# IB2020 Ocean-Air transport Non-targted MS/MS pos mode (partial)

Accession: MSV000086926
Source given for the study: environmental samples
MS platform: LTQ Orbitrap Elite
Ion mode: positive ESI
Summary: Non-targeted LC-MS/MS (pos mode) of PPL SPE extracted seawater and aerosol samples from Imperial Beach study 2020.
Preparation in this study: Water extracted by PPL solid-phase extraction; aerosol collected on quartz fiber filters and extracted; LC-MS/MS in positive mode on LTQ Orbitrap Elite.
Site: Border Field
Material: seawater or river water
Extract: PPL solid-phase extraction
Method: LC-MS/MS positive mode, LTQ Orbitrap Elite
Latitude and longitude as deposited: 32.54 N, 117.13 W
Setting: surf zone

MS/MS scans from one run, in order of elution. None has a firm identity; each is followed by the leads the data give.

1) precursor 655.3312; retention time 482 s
85.0278 [90] <C4H5O2+>
91.0383 [81] <C3H7O3+>
97.0277 [76] <C5H5O2+>
119.0850 [43] <C9H11+>
127.0382 [59] <C6H7O3+>
133.1003 [44] <C10H13+>
139.0149 [75]
309.2406 [95] <C19H33O3+>
331.2248 [100] <C21H31O3+>
527.2789 [43]
Call: Tentative composition C33H51O13+.

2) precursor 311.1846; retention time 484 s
181.0488 [3]
209.1163 [57] <C12H17O3+>
210.1199 [3]
237.1111 [100] <C13H17O4+ (C4H10O lost)>
238.1145 [6]
255.1216 [16] <C13H19O5+ (C4H8 lost)>
293.1742 [3]
Call: C17H27O5+; most likely C17H26O5 as [M+H]+. No structure assigned. Confidence 0.83.

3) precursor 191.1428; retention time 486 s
121.0645 [2] <C8H9O+ (C5H10 lost)>
131.0850 [3] <C10H11+ (C3H8O lost)>
135.0799 [2] <C9H11O+ (C4H8 lost)>
145.1005 [3] <C11H13+ (C2H6O lost)>
149.0956 [3] <C10H13O+ (C3H6 lost)>
163.0749 [1]
163.1113 [3] <C11H15O+ (C2H4 lost)>
173.0956 [6]
173.1320 [2] <C13H17+ (H2O lost)>
191.1421 [100] <C13H19O+ precursor>
Call: The ion is C13H19O+. Confidence 0.99.

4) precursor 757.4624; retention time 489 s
125.8810 [2]
471.0715 [1]
472.0291 [1]
478.2236 [2]
488.9478 [2]
557.4490 [1]
679.4169 [4] <C41H59O8+ (CH6N2O2 lost)>
697.4391 [14] <C40H61N2O8+ (C2H4O2 lost)>
739.4504 [7] <C42H63N2O9+ (H2O lost)>
757.4589 [100] <C42H65N2O10+ precursor>
Call: Tentative composition C42H65N2O10+. A better scan would help confirm this. Confidence 0.86.

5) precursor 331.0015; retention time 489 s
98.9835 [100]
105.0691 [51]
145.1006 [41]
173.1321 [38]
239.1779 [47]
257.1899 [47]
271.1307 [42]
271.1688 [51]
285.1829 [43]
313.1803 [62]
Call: Small ions: 105.0691 C8H9+. Formula: undetermined. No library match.

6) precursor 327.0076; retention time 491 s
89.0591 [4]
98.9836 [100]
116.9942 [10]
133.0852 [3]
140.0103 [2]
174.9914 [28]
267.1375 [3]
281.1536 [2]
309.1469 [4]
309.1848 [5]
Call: C9H19Cl3O4P+; most likely C9H18Cl3O4P as [M+H]+. No structure assigned. Confidence 0.71.

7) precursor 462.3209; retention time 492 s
90.0544 [10] <C3H8NO2+>
145.1004 [14] <C11H13+>
264.2674 [28] <C18H34N+>
282.2778 [99] <C18H36NO+>
309.2562 [100] <C23H33+>
319.2411 [9] <C24H31+>
337.2509 [29] <C24H33O+>
355.2615 [49] <C24H35O2+>
373.2717 [10] <C24H37O3+ (C3H7NO2 lost)>
462.3176 [26] <C27H44NO5+ precursor>
Call: C27H44NO5+; most likely C27H43NO5 as [M+H]+. No structure assigned. Class: Steroids and steroid derivatives. Confidence 0.85.

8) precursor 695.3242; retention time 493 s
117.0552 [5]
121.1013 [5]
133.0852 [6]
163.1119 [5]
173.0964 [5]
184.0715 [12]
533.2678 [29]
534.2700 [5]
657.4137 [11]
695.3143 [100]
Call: Losses from the precursor: C6H10O5 to 533.2678. Small ions: 133.0852 C6H13O3+. Possible markers: 133.0852 (polyethylene glycol unit). Formula: undetermined. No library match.

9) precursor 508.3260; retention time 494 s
86.0959 [4]
104.1064 [100] <C5H14NO+>
105.1096 [4]
132.1013 [35] <C6H14NO2+>
178.1066 [9] <C7H16NO4+>
508.3246 [94] <C28H46NO7+ precursor>
Call: [M+H]+ of C28H45NO7; probably CCC=CCC=CCC=CCC=CCC=CCC(=O)OCC(O)COC(OCC[N+](C)(C)C)C(=O)[O-] or a near isomer. Confidence 0.71.
Candidates for C28H45NO7 [M+H]+, with the chance of each: CCC=CCC=CCC=CCC=CCC=CCC(=O)OCC(O)COC(OCC[N+](C)(C)C)C(=O)[O-], p=71%; other, p=29%

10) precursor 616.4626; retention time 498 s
59.0487 [57] <C3H7O+>
99.0800 [5] <C6H11O+>
115.0747 [7] <C6H11O2+>
117.0903 [87] <C6H13O2+>
131.0699 [5] <C6H11O3+>
175.1321 [22] <C9H19O3+>
233.1727 [7] <C12H25O4+>
236.1483 [28] <C10H22NO5+>
470.3453 [32]
488.3557 [100]
Call: The ion is C30H66NO11+. Class: Organooxygen compounds. Confidence 0.97.

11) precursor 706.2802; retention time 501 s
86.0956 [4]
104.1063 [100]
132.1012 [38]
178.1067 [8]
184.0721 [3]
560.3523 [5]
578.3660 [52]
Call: Small ions: 132.1012 C6H14NO2+, 104.1063 C5H14NO+. Possible markers: 104.1063 (choline). Formula: undetermined. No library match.

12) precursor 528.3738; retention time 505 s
73.0643 [45] <C4H9O+>
89.0588 [6] <C4H9O2+>
104.1063 [3]
117.0540 [6] <C5H9O3+>
117.0895 [4] <C6H13O2+>
131.0695 [28] <C6H11O3+>
133.0853 [9] <C6H13O3+>
145.0852 [100] <C7H13O3+>
184.0725 [19] <C9H12O4+•>
198.0872 [3]
Call: C25H54NO10+; most likely C25H50O10 as [M+NH4]+. No structure assigned. A better scan would help confirm this. Confidence 0.78.

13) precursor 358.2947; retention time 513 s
99.0434 [7] <C5H7O2+>
130.0856 [9] <C6H12NO2+>
284.2572 [100] <C17H34NO2+ (C3H6O2 lost)>
285.2606 [16]
358.2938 [79] <C20H40NO4+ precursor>
Call: Tentative composition C20H40NO4+. Confidence 0.71.

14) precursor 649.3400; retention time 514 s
104.1061 [2]
117.0535 [2] <C5H9O3+>
184.0730 [3] <C9H12O4+•>
347.0914 [2]
362.2667 [2]
487.2851 [17] <C23H44NaO9+>
488.2872 [3]
577.3526 [10] <C27H54NaO11+ (C2O3 lost)>
578.3474 [1]
649.3350 [100] <C29H54NaO14+ precursor>
Call: C29H54NaO14+; most likely C29H54O14 as [M+Na]+. No structure assigned. Class: Glycerolipids. Confidence 0.92.

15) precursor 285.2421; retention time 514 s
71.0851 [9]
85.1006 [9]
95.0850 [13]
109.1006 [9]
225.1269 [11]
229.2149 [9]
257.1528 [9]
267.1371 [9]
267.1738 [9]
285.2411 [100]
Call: The ion is C17H33O3+.

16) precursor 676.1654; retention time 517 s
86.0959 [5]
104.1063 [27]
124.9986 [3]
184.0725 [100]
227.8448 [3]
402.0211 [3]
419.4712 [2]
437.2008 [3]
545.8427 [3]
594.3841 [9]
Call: Small ions: 104.1063 C5H14NO+, 86.0959 C5H12N+. Possible markers: 104.1063 (choline). Candidate ion formulas, none certain: C34H30NO14+ (46% of fragment height); C32H32ClN3NaO10+ (54% of fragment height). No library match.

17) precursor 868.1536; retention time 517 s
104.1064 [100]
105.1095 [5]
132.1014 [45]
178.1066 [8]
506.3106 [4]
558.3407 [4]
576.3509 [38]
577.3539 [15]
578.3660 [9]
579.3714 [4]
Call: Small ions: 132.1014 C6H14NO2+, 104.1064 C5H14NO+. Possible markers: 104.1064 (choline). Formula: undetermined. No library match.

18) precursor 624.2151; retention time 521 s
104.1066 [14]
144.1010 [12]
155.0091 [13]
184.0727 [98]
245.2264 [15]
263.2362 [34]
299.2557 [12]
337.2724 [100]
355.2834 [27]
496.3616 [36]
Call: Small ions: 144.1010 C7H14NO2+, 104.1066 C5H14NO+. Formula: undetermined. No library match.

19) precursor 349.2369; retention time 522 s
159.1163 [11] <C12H15+>
173.1318 [19] <C13H17+>
213.1630 [13] <C16H21+>
215.1786 [77] <C16H23+>
229.1942 [55] <C17H25+>
239.1785 [43] <C18H23+>
257.1891 [100] <C18H25O+ (C3H8O3 lost)>
258.1923 [11]
275.1995 [11] <C18H27O2+ (C3H6O2 lost)>
349.2360 [75] <C21H33O4+ precursor>
Call: C21H33O4+; most likely C21H32O4 as [M+H]+. No structure assigned. Confidence 0.75.

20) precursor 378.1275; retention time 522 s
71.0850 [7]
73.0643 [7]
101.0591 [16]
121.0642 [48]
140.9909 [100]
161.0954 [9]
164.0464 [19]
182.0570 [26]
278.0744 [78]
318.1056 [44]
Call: Losses from the precursor: C2H4O2 to 318.1056. Small ions: 121.0642 C8H9O+, 101.0591 C5H9O2+, 73.0643 C4H9O+, 71.0850 C5H11+. Formula: undetermined. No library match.

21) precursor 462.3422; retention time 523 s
86.0959 [1]
104.1064 [47] <C5H14NO+>
105.1096 [2]
132.1014 [14] <C6H14NO2+>
462.3409 [100] <C24H48NO7+ precursor>
Call: [M+H]+ of C24H47NO7; a weak lead is LDGCC 14:0, CCCCCCCCCCCCCC(=O)OCC(O)COC(OCC[N+](C)(C)C)C(=O)[O-] or something close to it. Confidence 0.63.
Candidates for C24H47NO7 [M+H]+, with the chance of each: LDGCC 14:0, CCCCCCCCCCCCCC(=O)OCC(O)COC(OCC[N+](C)(C)C)C(=O)[O-], p=63%; other, p=37%

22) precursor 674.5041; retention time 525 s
59.0487 [83] <C3H7O+>
73.0643 [24] <C4H9O+>
104.1065 [13]
115.0749 [12] <C6H11O2+>
117.0539 [20] <C5H9O3+>
117.0903 [100] <C6H13O2+>
131.0694 [16] <C6H11O3+>
145.0847 [30] <C7H13O3+>
175.1318 [25] <C9H19O3+>
592.3851 [49]
Call: Likely PPG (11), CC(O)COC(C)COC(C)COC(C)COC(C)COC(C)COC(C)COC(C)COC(C)COC(C)COC(C)CO (C33H68O12, [M+NH4]+). Class: Organooxygen compounds. Confidence 0.77.
Candidates for C33H68O12 [M+NH4]+, with the chance of each: PPG (11), CC(O)COC(C)COC(C)COC(C)COC(C)COC(C)COC(C)COC(C)COC(C)COC(C)COC(C)CO, p=77%; other, p=23%

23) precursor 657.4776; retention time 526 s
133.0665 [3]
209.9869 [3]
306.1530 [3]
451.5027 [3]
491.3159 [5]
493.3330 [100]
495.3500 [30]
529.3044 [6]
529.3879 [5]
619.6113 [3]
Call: Tentative composition C33H69O12+. A better scan would help confirm this. Much of the strong signal is not assigned to this ion.

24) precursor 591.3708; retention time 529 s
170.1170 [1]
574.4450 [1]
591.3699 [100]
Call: The ion is C28H56NaO11+. Another ion of the same compound would help confirm this.

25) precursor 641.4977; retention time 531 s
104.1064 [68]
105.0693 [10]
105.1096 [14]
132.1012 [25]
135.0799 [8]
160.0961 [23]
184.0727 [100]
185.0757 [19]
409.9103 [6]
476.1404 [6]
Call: Small ions: 160.0961 C7H14NO3+, 135.0799 C9H11O+, 132.1012 C6H14NO2+, 105.0693 C8H9+, 104.1064 C5H14NO+. Possible markers: 104.1064 (choline). Formula: undetermined. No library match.

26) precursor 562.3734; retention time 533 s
86.0961 [3]
104.1066 [100] <C5H14NO+>
105.1097 [6]
132.1016 [33] <C6H14NO2+>
133.1051 [2]
178.1071 [9] <C7H16NO4+>
562.3725 [52] <C32H52NO7+ precursor>
Call: [M+H]+ of C32H51NO7; a weak lead is LDGCC 22:6, CCC=CCC=CCC=CCC=CCC=CCC=CCCC(=O)OCC(O)COC(OCC[N+](C)(C)C)C(=O)[O-] or something close to it. Confidence 0.66.
Candidates for C32H51NO7 [M+H]+, with the chance of each: LDGCC 22:6, CCC=CCC=CCC=CCC=CCC=CCC=CCCC(=O)OCC(O)COC(OCC[N+](C)(C)C)C(=O)[O-], p=66%; CCC=CCC=CCC=CCC=CCC=CCC=CCCC(=O)OC(CO)COC(OCC[N+](C)(C)C)C(=O)[O-] (in silico), p=3%; other, p=31%

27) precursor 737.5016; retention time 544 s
574.3666 [1]
575.3753 [1] <C28H56NaO10+>
737.4990 [100] <C36H74NaO13+ precursor>
Call: Likely PPG (12), CC(O)COC(C)COC(C)COC(C)COC(C)COC(C)COC(C)COC(C)COC(C)COC(C)COC(C)COC(C)CO (C36H74O13, [M+Na]+). Another ion of the same compound would help confirm this. Confidence 0.88.

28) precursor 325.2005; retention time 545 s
181.0492 [2]
209.1168 [47] <C12H17O3+>
237.1116 [100] <C13H17O4+ (C5H12O lost)>
238.1149 [4]
251.1267 [3]
269.1378 [15] <C14H21O5+ (C4H8 lost)>
293.1744 [4]
Call: C18H29O5+; most likely C18H28O5 as [M+H]+. No structure assigned. Confidence 0.82.

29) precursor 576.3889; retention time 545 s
91.0537 [9] <C7H7+>
93.0693 [10] <C7H9+>
104.1064 [55] <C5H14NO+>
131.0850 [9] <C10H11+>
192.1224 [100] <C8H18NO4+>
193.1259 [12]
248.1485 [28] <C11H22NO5+>
385.2725 [31] <C25H37O3+>
386.2758 [13]
413.2675 [12] <C26H37O4+>
Call: Tentative composition C33H54NO7+. Confidence 0.82.

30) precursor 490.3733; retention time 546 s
86.0960 [1]
104.1066 [42] <C5H14NO+>
105.1098 [2]
132.1015 [14] <C6H14NO2+>
133.1053 [1]
178.1069 [5] <C7H16NO4+>
252.1438 [1]
490.3735 [100] <C26H52NO7+ precursor>
Call: [M+H]+ of C26H51NO7; probably LDGCC 16:0, CCCCCCCCCCCCCCCC(=O)OCC(O)COC(OCC[N+](C)(C)C)C(=O)[O-] or a near isomer. Confidence 0.83.
Candidates for C26H51NO7 [M+H]+, with the chance of each: LDGCC 16:0, CCCCCCCCCCCCCCCC(=O)OCC(O)COC(OCC[N+](C)(C)C)C(=O)[O-], p=83%; other, p=17%

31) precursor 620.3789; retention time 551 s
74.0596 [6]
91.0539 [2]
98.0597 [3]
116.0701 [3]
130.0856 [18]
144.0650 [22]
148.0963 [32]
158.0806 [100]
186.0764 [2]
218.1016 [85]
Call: Candidate ion formulas, none certain: C34H54NO9+ (91% of fragment height). If C34H54NO9+: fragment formulas: 218.1016 C9H16NO5+, 158.0806 C7H12NO3+. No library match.

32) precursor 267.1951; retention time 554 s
98.9837 [3]
189.1632 [3] <C14H21+ (C2H6O3 lost)>
193.1214 [10] <C12H17O2+ (C4H10O lost)>
207.1732 [3] <C14H23O+ (C2H4O2 lost)>
225.1269 [3]
235.1325 [3]
235.1682 [10] <C15H23O2+ (CH4O lost)>
239.1414 [3]
249.1829 [3] <C16H25O2+ (H2O lost)>
267.1938 [100] <C16H27O3+ precursor>
Call: C16H27O3+; most likely C16H26O3 as [M+H]+. No structure assigned. Confidence 0.85.

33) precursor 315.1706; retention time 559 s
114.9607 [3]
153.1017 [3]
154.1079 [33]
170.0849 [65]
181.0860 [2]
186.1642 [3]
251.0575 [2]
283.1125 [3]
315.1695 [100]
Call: Small ions: 154.1079 C6H12N5+, 153.1017 C8H13N2O+. Formula: undetermined. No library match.

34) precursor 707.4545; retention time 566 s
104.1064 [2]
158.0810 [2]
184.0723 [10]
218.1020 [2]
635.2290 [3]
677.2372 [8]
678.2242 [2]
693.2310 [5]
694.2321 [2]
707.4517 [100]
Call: Small ions: 158.0810 C7H12NO3+, 104.1064 C5H14NO+. Possible markers: 104.1064 (choline). Formula: undetermined. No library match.
